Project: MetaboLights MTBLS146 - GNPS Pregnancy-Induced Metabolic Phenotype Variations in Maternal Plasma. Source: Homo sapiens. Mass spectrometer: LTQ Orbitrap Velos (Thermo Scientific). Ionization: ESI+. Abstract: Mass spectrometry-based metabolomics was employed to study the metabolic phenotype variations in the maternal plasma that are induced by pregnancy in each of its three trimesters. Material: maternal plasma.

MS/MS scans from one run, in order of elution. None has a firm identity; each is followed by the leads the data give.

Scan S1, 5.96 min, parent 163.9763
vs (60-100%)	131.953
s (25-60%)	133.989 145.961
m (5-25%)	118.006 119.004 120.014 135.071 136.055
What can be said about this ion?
Reads as inorganic or metal-containing ion. A better scan would help confirm this. Estimated probability 0.66.

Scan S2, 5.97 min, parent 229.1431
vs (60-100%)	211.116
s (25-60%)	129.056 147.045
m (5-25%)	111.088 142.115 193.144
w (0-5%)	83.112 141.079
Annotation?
Tentative composition C12H21O4+. A better scan would help confirm this. Much of the strong signal is not assigned to this ion.

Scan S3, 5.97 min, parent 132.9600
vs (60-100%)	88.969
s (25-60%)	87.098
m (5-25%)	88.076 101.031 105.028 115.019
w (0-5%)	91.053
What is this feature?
Reads as inorganic or metal-containing ion. A better scan would help confirm this. Estimated probability 0.78.

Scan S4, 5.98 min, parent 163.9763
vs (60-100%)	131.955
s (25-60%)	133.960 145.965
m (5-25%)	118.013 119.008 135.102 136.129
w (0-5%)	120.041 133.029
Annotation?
Reads as inorganic or metal-containing ion. A better scan would help confirm this. Estimated probability 0.71.

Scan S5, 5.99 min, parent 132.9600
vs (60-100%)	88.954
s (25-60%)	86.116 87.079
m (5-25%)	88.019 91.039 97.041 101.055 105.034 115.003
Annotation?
Reads as inorganic or metal-containing ion. A better scan would help confirm this. Estimated probability 0.78.

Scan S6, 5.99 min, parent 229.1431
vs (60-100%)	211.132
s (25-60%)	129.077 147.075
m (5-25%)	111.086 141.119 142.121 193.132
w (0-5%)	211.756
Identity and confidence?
Tentative composition C12H21O4+. A better scan would help confirm this. Estimated probability 0.87.
Peak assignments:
  211.132 = C12H19O3+ loss of H2O

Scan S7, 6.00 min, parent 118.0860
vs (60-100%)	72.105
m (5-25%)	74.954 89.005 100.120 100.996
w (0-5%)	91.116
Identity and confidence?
Tentative composition C5H12NO2+. A better scan would help confirm this. Much of the strong signal is not assigned to this ion.

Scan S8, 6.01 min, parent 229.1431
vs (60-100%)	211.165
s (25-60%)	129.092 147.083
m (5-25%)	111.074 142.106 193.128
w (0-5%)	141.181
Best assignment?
Tentative composition C12H21O4+. A better scan would help confirm this. Much of the strong signal is not assigned to this ion.

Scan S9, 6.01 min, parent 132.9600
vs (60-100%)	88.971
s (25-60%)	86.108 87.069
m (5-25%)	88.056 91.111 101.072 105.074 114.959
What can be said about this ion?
Reads as inorganic or metal-containing ion. A better scan would help confirm this. Estimated probability 0.78.

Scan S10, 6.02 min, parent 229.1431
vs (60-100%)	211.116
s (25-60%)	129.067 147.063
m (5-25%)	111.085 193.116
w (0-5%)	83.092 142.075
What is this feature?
Tentative composition C12H21O4+. A better scan would help confirm this. Much of the strong signal is not assigned to this ion.

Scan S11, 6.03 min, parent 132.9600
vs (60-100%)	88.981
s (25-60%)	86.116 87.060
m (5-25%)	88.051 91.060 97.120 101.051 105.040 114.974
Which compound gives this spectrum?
Reads as inorganic or metal-containing ion. A better scan would help confirm this. Estimated probability 0.78.

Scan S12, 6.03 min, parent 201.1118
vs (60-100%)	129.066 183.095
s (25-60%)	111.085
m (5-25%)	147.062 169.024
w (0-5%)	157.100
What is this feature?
Tentative composition C10H17O4+. A better scan would help confirm this. Much of the strong signal is not assigned to this ion.

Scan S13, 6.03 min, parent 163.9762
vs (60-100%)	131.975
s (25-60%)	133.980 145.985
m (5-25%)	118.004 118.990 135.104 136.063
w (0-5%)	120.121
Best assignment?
Reads as inorganic or metal-containing ion. A better scan would help confirm this. Estimated probability 0.78.

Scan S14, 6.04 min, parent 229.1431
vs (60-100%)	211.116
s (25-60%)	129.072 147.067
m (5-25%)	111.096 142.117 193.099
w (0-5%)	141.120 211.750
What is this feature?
The ion is C12H21O4+. A better scan would help confirm this. Much of the strong signal is not assigned to this ion.

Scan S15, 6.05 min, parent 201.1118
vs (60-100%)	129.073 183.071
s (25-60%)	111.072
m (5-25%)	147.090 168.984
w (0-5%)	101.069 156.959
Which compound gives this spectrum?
Tentative composition C10H17O4+. A better scan would help confirm this. Much of the strong signal is not assigned to this ion.

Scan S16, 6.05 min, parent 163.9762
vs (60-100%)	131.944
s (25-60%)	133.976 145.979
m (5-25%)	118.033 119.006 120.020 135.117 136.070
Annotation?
Reads as inorganic or metal-containing ion. A better scan would help confirm this. Estimated probability 0.77.
